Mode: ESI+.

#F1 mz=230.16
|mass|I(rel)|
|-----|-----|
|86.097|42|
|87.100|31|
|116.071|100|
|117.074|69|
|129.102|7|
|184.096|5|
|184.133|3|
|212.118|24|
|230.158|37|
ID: Small ions: 129.102 C6H13N2O+. No formula scored well. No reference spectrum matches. RT 118 s.

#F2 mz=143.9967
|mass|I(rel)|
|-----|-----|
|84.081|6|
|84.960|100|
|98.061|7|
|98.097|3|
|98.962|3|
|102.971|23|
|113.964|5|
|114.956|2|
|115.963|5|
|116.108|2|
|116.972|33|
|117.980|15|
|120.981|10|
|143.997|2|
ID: Reads as inorganic or metal-containing ion. (p = 0.80). RT 124 s.

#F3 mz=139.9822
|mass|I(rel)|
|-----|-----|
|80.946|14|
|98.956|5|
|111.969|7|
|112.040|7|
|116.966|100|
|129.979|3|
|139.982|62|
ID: Reads as inorganic or metal-containing ion. (p = 0.80). RT 134 s.

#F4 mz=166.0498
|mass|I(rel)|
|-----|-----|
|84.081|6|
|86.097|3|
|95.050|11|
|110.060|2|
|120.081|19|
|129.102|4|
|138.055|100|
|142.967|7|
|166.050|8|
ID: Small ions: 138.055 C7H8NO2+, 95.050 C6H7O+. No formula scored well. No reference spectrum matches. RT 135 s.

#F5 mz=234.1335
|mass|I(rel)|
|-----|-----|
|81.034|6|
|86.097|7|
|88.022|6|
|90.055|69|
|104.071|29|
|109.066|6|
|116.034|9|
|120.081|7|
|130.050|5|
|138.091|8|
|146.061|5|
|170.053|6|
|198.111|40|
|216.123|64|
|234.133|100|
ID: Small ions: 130.050 C5H8NO3+, 116.034 C4H6NO3+, 104.071 C4H10NO2+, 90.055 C3H8NO2+, 86.097 C5H12N+. No formula scored well. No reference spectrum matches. RT 131 s.

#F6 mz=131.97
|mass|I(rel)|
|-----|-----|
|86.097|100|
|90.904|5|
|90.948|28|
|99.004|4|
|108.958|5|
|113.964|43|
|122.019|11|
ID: Reads as inorganic or metal-containing ion. (p = 0.80). RT 129 s.

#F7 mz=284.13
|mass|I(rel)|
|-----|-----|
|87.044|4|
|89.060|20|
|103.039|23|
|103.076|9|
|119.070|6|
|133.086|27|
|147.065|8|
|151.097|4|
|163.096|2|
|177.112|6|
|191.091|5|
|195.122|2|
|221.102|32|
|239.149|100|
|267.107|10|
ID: Small ions: 133.086 C6H13O3+, 119.070 C5H11O3+, 103.076 C5H11O2+, 103.039 C4H7O3+, 89.060 C4H9O2+. No formula scored well. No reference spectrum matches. RT 121 s.

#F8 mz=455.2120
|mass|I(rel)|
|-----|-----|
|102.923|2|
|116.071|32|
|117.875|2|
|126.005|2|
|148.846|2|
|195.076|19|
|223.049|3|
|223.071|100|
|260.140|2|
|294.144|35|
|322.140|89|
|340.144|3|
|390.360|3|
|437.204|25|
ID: Small ions: 116.071 C5H10NO2+. No formula scored well. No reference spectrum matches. RT 122 s.

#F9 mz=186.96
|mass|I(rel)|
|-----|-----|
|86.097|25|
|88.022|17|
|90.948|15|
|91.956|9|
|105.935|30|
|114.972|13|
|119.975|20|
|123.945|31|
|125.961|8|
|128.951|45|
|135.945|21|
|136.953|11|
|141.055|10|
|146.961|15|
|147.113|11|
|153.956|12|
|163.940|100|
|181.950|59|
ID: Reads as inorganic or metal-containing ion. (p = 0.80). RT 130 s.

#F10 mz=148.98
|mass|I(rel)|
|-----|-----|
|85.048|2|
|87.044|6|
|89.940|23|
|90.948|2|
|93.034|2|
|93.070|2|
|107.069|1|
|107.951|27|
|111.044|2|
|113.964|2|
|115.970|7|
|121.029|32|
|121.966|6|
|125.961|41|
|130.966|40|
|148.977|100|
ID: Reads as inorganic or metal-containing ion. (p = 0.80). RT 128 s.

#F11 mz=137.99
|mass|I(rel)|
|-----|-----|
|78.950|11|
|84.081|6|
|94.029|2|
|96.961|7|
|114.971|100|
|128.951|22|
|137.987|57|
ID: Reads as inorganic or metal-containing ion. (p = 0.80). RT 127 s.

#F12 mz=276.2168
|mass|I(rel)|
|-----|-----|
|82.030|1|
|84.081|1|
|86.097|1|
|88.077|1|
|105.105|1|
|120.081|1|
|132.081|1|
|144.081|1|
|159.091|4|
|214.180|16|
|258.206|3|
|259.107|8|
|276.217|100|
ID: Small ions: 159.091 C10H11N2+. No formula scored well. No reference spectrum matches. RT 136 s.

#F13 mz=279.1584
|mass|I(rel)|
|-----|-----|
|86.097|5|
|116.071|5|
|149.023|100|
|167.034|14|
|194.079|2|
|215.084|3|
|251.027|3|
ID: No formula scored well. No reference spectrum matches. RT 130 s.

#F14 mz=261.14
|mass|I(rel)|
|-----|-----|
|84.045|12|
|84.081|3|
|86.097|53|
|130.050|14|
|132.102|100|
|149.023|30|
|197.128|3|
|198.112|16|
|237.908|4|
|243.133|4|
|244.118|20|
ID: Small ions: 86.097 C5H12N+, 84.045 C4H6NO+. No formula scored well. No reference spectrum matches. RT 126 s.

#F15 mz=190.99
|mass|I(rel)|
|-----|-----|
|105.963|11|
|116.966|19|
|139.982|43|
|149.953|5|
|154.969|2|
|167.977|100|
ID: Reads as inorganic or metal-containing ion. (p = 0.80). RT 123 s.

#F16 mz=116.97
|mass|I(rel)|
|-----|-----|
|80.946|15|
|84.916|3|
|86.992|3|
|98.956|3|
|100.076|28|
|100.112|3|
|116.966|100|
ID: No formula scored well. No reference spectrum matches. RT 127 s.

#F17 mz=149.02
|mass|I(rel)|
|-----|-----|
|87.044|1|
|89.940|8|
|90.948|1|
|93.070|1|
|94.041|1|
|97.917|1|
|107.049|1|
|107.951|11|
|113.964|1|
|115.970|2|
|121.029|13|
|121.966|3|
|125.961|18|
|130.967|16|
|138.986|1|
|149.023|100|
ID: Reads as inorganic or metal-containing ion. (p = 0.80). RT 134 s.

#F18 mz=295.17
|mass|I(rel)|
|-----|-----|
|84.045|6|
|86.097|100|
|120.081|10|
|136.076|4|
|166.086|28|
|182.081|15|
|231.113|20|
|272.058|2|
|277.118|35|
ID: Small ions: 120.081 C8H10N+, 86.097 C5H12N+, 84.045 C4H6NO+. No formula scored well. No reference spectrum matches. RT 124 s.

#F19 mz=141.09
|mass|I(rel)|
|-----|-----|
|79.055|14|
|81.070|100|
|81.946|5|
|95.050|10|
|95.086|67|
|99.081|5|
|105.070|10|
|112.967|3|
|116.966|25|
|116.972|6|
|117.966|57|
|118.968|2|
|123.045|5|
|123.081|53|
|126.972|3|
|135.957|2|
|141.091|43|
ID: Small ions: 123.081 C8H11O+, 99.081 C6H11O+, 95.086 C7H11+, 95.050 C6H7O+, 81.070 C6H9+, 79.055 C6H7+. No formula scored well. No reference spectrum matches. RT 123 s.

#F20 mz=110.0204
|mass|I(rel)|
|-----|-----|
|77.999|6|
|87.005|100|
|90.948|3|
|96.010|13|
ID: Probably not a sample metabolite as such: magnesium adduct ion, MgC2H4N3O+. (p = 0.92). RT 134 s.

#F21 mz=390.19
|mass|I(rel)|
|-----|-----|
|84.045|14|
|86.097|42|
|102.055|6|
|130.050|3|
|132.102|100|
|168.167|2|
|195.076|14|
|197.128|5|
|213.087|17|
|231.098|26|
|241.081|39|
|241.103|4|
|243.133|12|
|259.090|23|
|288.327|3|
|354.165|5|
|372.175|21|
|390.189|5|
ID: Small ions: 132.102 C6H14NO2+, 102.055 C4H8NO2+, 86.097 C5H12N+, 84.045 C4H6NO+. No formula scored well. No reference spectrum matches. RT 123 s.

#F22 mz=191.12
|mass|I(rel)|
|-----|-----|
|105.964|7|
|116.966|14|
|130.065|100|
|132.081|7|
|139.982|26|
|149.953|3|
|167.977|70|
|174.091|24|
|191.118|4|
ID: Small ions: 132.081 C9H10N+. No formula scored well. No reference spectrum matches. RT 133 s.

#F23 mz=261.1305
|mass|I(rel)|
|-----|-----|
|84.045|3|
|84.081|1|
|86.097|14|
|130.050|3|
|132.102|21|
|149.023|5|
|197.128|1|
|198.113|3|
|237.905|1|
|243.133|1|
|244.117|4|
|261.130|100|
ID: Small ions: 132.102 C6H14NO2+. No formula scored well. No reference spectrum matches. RT 126 s.

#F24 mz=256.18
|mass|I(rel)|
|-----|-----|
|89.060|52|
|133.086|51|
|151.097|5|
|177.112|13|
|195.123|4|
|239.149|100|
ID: No formula scored well. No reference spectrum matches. RT 121 s.

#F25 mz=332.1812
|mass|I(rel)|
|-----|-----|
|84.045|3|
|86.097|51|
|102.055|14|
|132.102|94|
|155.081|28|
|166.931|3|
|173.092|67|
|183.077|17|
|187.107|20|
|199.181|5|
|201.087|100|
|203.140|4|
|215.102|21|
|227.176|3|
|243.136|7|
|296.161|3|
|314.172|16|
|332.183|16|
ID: Small ions: 173.092 C7H13N2O3+, 155.081 C7H11N2O2+, 132.102 C6H14NO2+, 102.055 C4H8NO2+, 86.097 C5H12N+. No formula scored well. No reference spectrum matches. RT 124 s.

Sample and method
Sample origin: Homo sapiens
Instrument: Q Exactive
Study design: Fecal samples from participants of a citizen-science gut microbiome project (American Gut and UK gut) were analysed by mass spectrometry.
Sample metadata: material: feces; method: Q Exactive
Project: AMG SeedGrant
